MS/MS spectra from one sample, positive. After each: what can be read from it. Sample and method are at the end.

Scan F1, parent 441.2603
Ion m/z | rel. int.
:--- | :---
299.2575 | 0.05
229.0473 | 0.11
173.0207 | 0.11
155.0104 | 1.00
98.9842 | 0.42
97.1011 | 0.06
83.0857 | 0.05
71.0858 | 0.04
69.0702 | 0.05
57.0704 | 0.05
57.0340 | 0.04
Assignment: Tentatively the lipid LPG O-14:1 (C20H41O8P, [M+H]+). Confidence 0.64. RT = 5.9 min.
Peak formulas, by exact mass: 57.0340 C3H5O+ | 57.0704 C4H9+ | 69.0702 C5H9+ | 71.0858 C5H11+ | 83.0857 C6H11+ | 97.1011 C7H13+ | 98.9842 H4O4P+ | 155.0104 C3H8O5P+ | 173.0207 C3H10O6P+ | 229.0473 C6H14O7P+ | 299.2575 C18H35O3+

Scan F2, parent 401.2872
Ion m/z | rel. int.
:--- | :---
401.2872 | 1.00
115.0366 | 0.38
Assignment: Ion C20H42NaO6+, likely [M+Na]+ of C20H42O6; structure open. A better scan would help confirm this. Confidence 0.80. RT = 6.0 min.
Peak formulas, by exact mass: 115.0366 C3H8NaO3+ | 401.2872 C20H42NaO6+ precursor

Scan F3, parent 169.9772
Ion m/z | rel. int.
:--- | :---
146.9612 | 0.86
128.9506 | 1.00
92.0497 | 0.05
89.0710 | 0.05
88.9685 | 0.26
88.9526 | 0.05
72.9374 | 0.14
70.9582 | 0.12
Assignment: Reads as inorganic or metal-containing ion. Confidence 0.80. RT = 5.2 min

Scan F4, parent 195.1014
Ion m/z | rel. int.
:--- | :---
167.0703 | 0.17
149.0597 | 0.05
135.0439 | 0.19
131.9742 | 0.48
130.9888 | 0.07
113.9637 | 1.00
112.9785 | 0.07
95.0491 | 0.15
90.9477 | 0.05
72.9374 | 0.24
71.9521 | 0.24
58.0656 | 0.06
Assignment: Ion C11H15O3+, likely [M+H]+ of C11H14O3; structure open. Some main peaks are unassigned, so the spectrum may be mixed. RT = 5.5 min

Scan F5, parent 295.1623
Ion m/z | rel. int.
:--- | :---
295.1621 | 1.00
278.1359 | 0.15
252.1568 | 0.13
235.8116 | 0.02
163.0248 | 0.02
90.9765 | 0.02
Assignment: Best ion formula, uncertain: C13H24N2NaO4+. Confidence 0.59. RT = 5.4 min.
Peak formulas, by exact mass: 252.1568 C12H23NNaO3+ (HNCO lost) | 278.1359 C13H21NNaO4+ (NH3 lost) | 295.1621 C13H24N2NaO4+ precursor
Candidates for C13H24N2O4 [M+Na]+, with the chance of each: 0.14 NC(=O)NC(=O)CCCCCCCCCCC(=O)O (in silico) | 0.86 other

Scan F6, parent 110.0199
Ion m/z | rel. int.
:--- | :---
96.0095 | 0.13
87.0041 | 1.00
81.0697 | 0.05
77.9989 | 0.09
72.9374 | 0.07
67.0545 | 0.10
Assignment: Likely magnesium adduct ion: MgC2H4N3O+. A better scan would help confirm this. Confidence 0.90. RT = 4.9 min

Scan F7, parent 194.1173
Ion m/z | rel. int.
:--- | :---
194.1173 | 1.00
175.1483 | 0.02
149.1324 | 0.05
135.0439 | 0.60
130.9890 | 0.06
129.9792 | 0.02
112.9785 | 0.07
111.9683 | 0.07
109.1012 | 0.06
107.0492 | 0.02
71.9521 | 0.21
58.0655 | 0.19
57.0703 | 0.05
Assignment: Ion C11H16NO2+, likely [M]+ of C11H16NO2; structure open. Confidence 0.80. RT = 4.8 min.
Peak formulas, by exact mass: 57.0703 C4H9+ | 58.0655 C3H8N+ | 107.0492 C7H7O+ (C4H9NO lost) | 109.1012 C8H13+ (C3H3NO2 lost) | 135.0439 C8H7O2+ (C3H9N lost) | 194.1173 C11H16NO2+ precursor
Candidates for C11H16NO2 [M]+, with the chance of each: 0.48 (4-carboxyphenyl)methyl-trimethylazanium, C[N+](C)(C)Cc1ccc(C(=O)O)cc1 | 0.03 (3-carboxyphenyl)methyl-trimethylazanium, C[N+](C)(C)Cc1cccc(C(=O)O)c1 | 0.49 other

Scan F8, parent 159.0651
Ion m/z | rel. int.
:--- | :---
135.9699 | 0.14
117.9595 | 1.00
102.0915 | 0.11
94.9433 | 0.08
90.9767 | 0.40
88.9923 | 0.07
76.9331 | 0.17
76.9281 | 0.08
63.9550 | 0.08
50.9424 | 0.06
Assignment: Reads as inorganic or metal-containing ion. Confidence 0.80. RT = 5.8 min

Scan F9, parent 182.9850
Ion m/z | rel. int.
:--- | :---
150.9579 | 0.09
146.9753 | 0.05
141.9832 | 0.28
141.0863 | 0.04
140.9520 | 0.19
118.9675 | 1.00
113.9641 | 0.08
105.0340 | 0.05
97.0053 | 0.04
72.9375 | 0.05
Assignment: Reads as inorganic or metal-containing ion. Confidence 0.80. RT = 6.0 min

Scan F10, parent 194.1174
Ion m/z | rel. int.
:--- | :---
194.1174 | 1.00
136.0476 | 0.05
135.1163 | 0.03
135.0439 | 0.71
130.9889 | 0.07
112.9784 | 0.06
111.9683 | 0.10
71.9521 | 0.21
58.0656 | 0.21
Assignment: Ion C11H16NO2+, likely [M]+ of C11H16NO2; structure open. Confidence 0.81. RT = 5.2 min.
Peak formulas, by exact mass: 58.0656 C3H8N+ | 135.0439 C8H7O2+ (C3H9N lost) | 135.1163 C10H15+ (CHNO2 lost) | 194.1174 C11H16NO2+ precursor
Candidates for C11H16NO2 [M]+, with the chance of each: 0.48 (4-carboxyphenyl)methyl-trimethylazanium, C[N+](C)(C)Cc1ccc(C(=O)O)cc1 | 0.03 (3-carboxyphenyl)methyl-trimethylazanium, C[N+](C)(C)Cc1cccc(C(=O)O)c1 | 0.49 other

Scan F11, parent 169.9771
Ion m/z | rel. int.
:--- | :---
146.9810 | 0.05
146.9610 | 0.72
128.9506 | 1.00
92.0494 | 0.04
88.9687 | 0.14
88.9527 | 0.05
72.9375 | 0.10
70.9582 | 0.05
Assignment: Reads as inorganic or metal-containing ion. Confidence 0.80. RT = 4.8 min

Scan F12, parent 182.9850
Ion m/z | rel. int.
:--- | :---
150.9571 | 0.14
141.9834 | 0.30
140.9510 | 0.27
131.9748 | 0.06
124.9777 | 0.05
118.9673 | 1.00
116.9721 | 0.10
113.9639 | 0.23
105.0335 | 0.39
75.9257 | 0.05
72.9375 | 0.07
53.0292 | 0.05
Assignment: Reads as inorganic or metal-containing ion. Confidence 0.80. RT = 5.4 min

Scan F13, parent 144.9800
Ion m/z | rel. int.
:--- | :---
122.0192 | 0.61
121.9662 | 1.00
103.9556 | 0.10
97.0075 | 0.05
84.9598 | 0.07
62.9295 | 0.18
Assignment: Reads as inorganic or metal-containing ion. Confidence 0.80. RT = 5.9 min

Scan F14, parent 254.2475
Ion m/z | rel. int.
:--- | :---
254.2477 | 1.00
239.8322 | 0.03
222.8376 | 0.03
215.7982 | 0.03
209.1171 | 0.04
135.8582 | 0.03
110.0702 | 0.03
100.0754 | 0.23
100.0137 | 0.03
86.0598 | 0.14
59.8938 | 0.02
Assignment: Best ion formula, uncertain: C16H32NO+. Confidence 0.84. RT = 5.2 min.
Peak formulas, by exact mass: 86.0598 C4H8NO+ | 100.0754 C5H10NO+ | 254.2477 C16H32NO+ precursor

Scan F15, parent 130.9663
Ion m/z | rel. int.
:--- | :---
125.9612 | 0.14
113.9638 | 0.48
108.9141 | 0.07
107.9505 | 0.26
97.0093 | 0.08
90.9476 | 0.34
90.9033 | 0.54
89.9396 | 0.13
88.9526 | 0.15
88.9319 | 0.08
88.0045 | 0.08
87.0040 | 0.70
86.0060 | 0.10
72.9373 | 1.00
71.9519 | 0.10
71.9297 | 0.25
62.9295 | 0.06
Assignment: Reads as inorganic or metal-containing ion. Confidence 0.80. RT = 5.4 min

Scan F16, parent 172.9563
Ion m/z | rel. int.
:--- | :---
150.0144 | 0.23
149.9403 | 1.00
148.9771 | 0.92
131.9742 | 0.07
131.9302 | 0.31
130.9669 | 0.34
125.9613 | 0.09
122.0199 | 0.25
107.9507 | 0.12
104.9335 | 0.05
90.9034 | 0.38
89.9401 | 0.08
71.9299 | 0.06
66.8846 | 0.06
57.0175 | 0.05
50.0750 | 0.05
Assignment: Reads as inorganic or metal-containing ion. Confidence 0.80. RT = 5.6 min

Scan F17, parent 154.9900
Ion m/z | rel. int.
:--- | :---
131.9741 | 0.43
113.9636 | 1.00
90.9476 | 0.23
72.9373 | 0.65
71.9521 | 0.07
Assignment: Reads as inorganic or metal-containing ion. Confidence 0.80. RT = 5.3 min

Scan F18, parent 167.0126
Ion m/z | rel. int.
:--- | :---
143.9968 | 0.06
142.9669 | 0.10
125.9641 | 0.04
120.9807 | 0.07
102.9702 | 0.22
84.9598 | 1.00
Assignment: Reads as inorganic or metal-containing ion. Confidence 0.80. RT = 4.8 min

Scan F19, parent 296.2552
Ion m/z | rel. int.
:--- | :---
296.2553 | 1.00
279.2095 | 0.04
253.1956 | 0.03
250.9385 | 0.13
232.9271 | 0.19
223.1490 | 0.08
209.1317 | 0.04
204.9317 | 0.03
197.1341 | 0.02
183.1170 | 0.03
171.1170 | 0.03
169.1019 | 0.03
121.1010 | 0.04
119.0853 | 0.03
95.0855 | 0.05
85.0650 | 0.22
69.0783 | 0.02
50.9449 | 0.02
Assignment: Best ion formula, uncertain: C16H35NNaO2+. Another ion of the same compound would help confirm this. RT = 5.0 min

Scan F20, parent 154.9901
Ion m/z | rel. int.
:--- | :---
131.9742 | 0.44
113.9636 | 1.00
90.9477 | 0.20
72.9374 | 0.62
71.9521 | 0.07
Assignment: Reads as inorganic or metal-containing ion. Confidence 0.80. RT = 5.6 min

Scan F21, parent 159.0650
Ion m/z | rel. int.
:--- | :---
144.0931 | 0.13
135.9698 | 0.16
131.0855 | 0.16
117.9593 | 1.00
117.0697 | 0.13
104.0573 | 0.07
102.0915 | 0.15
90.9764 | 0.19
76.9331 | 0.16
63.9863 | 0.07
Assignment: Reads as inorganic or metal-containing ion. A better scan would help confirm this. Confidence 0.78. RT = 5.2 min

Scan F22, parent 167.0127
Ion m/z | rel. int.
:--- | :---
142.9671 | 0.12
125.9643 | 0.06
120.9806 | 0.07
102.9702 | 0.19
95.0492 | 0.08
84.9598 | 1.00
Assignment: Reads as inorganic or metal-containing ion. Confidence 0.80. RT = 5.6 min

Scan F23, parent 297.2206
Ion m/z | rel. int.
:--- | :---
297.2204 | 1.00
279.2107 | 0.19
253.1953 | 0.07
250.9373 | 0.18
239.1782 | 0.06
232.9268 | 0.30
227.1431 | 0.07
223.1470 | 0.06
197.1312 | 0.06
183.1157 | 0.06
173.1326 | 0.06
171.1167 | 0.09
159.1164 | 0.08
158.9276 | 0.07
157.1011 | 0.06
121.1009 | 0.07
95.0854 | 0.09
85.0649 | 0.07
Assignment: Ion formula C21H29O+; adduct and structure open. A better scan would help confirm this. Confidence 0.94. RT = 4.8 min.
Peak formulas, by exact mass: 85.0649 C5H9O+ | 95.0854 C7H11+ | 121.1009 C9H13+ | 157.1011 C12H13+ | 159.1164 C12H15+ | 171.1167 C13H15+ | 173.1326 C13H17+ | 223.1470 C17H19+ (C4H10O lost) | 227.1431 C16H19O+ (C5H10 lost) | 253.1953 C19H25+ (C2H4O lost) | 279.2107 C21H27+ (H2O lost) | 297.2204 C21H29O+ precursor

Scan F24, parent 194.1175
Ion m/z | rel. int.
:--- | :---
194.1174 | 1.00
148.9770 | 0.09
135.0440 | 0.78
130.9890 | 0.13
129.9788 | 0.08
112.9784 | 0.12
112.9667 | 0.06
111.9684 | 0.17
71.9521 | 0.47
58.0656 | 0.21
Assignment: Ion C11H16NO2+, likely [M]+ of C11H16NO2; structure open. RT = 5.9 min

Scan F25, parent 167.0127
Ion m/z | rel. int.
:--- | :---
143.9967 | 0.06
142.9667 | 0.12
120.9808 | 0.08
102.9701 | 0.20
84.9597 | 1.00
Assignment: Reads as inorganic or metal-containing ion. Confidence 0.80. RT = 5.2 min

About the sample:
Species: Rattus
Mass spectrometer: Q Exactive
Preparation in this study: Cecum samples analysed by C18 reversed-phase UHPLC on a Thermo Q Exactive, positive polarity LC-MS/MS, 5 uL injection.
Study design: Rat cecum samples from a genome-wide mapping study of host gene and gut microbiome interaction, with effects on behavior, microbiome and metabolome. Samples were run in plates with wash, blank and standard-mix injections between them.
Material: cecum
Method: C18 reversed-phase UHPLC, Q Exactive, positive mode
Data set: SEED - Rat Cecum
Accession: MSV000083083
